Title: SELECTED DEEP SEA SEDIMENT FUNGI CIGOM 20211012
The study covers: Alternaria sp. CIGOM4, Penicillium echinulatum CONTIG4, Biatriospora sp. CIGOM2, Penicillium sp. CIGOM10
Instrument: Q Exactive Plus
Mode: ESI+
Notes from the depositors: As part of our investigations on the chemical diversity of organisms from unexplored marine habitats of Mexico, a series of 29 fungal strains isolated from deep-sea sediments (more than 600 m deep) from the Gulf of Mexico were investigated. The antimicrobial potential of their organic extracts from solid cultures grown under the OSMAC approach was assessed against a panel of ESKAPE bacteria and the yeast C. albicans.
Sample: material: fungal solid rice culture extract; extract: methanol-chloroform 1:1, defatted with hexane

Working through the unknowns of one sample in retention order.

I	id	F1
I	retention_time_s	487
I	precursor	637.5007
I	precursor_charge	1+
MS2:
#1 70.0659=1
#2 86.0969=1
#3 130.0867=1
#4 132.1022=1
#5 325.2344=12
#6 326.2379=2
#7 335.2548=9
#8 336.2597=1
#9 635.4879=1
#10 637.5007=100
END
Low-mass fragments fit 132.1022 C6H14NO2+, 130.0867 C6H12NO2+, 86.0969 C5H12N+. No confident formula. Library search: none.

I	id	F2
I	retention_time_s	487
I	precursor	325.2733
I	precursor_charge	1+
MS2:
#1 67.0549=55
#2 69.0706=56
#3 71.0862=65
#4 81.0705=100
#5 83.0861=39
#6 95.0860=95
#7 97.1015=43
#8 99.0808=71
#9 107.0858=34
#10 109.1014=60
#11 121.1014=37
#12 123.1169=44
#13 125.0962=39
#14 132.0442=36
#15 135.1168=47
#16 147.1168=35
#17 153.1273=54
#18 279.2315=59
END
Ion C20H37O3+, likely [M+H]+ of C20H36O3; structure open. Class: Fatty Acyls.
Assigned peaks: 67.0549 C5H7+; 69.0706 C5H9+; 71.0862 C5H11+; 81.0705 C6H9+; 83.0861 C6H11+; 95.0860 C7H11+; 97.1015 C7H13+; 99.0808 C6H11O+; 107.0858 C8H11+; 109.1014 C8H13+; 123.1169 C9H15+; 125.0962 C8H13O+; 147.1168 C11H15+ (C9H22O3 lost); 153.1273 C10H17O+ (C10H20O2 lost); 279.2315 C18H31O2+ (C2H6O lost)

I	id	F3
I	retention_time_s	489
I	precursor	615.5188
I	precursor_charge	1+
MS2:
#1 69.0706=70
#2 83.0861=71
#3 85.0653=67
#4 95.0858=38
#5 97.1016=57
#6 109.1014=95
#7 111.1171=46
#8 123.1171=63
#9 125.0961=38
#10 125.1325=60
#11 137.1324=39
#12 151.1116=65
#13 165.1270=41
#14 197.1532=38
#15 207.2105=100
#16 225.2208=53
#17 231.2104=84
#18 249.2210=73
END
Low-mass fragments fit 151.1116 C10H15O+, 137.1324 C10H17+, 125.1325 C9H17+, 125.0961 C8H13O+, 123.1171 C9H15+, 111.1171 C8H15+, 109.1014 C8H13+, 97.1016 C7H13+, 95.0858 C7H11+, 85.0653 C5H9O+, 83.0861 C6H11+. No confident formula. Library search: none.

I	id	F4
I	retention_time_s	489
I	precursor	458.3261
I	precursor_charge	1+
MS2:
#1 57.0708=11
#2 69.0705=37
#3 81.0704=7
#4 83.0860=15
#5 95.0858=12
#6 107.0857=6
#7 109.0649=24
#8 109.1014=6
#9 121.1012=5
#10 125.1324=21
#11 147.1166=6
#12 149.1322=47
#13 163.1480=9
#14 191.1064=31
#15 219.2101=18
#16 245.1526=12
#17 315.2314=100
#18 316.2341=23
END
Tentatively Jiangxienone, CC(C)C(C)C=CC(C)C1CCC2C(=CC(=O)OC3(C)CCC=CC3=O)C(=O)CCC21C (C28H40O4, [M+NH4]+).
Assigned peaks: 57.0708 C4H9+; 69.0705 C5H9+; 81.0704 C6H9+; 83.0860 C6H11+; 95.0858 C7H11+; 107.0857 C8H11+; 109.0649 C7H9O+; 109.1014 C8H13+; 125.1324 C9H17+; 147.1166 C11H15+; 149.1322 C11H17+; 163.1480 C12H19+; 191.1064 C12H15O2+; 219.2101 C16H27+; 315.2314 C21H31O2+ (C7H13NO2 lost)
Chance of each structure for C28H40O4 [M+NH4]+: Jiangxienone, CC(C)C(C)C=CC(C)C1CCC2C(=CC(=O)OC3(C)CCC=CC3=O)C(=O)CCC21C 0.57; something else 0.43

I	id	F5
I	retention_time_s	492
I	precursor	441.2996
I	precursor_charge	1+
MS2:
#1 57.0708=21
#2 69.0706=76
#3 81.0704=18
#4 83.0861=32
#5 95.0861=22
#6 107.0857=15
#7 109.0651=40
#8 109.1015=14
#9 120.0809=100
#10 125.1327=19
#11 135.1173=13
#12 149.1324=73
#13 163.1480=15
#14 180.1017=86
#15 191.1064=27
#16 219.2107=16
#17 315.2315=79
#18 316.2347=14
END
Low-mass fragments fit 163.1480 C12H19+, 149.1324 C11H17+, 125.1327 C9H17+, 120.0809 C8H10N+, 109.1015 C8H13+, 109.0651 C7H9O+, 107.0857 C8H11+, 95.0861 C7H11+, 83.0861 C6H11+, 81.0704 C6H9+. Possible markers: 120.0809 (phenylalanine immonium). No confident formula. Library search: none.

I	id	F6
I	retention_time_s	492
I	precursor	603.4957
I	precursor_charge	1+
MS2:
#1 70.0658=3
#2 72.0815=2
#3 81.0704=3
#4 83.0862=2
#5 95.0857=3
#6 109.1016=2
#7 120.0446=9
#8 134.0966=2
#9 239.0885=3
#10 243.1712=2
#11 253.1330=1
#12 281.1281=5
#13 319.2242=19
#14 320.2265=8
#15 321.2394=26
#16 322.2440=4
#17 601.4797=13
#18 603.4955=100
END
Low-mass fragments fit 134.0966 C9H12N+, 109.1016 C8H13+, 95.0857 C7H11+, 81.0704 C6H9+. No confident formula. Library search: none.

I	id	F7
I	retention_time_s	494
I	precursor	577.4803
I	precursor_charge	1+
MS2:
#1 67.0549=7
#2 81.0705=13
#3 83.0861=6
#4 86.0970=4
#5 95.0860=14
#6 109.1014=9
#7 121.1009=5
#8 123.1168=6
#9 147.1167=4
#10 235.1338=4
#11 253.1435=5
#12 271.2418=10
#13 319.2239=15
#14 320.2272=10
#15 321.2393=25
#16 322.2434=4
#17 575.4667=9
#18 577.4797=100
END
Low-mass fragments fit 147.1167 C11H15+, 123.1168 C9H15+, 109.1014 C8H13+, 95.0860 C7H11+, 86.0970 C5H12N+, 83.0861 C6H11+. Possible markers: 86.0970 (leucine or isoleucine immonium). No confident formula. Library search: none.

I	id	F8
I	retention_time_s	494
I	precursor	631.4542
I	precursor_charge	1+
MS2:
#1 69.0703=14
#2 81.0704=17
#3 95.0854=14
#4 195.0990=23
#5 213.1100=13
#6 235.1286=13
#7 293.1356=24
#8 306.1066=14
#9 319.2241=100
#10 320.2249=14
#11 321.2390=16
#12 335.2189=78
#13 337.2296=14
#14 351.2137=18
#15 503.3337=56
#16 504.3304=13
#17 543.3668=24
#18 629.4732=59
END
Ion C36H64NaO7+, likely [M+Na]+ of C36H64O7; structure open. A better scan would help confirm this.
Assigned peaks: 69.0703 C5H9+; 81.0704 C6H9+; 95.0854 C7H11+; 195.0990 C9H16NaO3+; 213.1100 C9H18NaO4+; 293.1356 C14H22NaO5+; 319.2241 C18H32NaO3+; 335.2189 C18H32NaO4+; 351.2137 C18H32NaO5+; 503.3337 C28H48NaO6+ (C8H16O lost); 543.3668 C31H52NaO6+ (C5H12O lost)
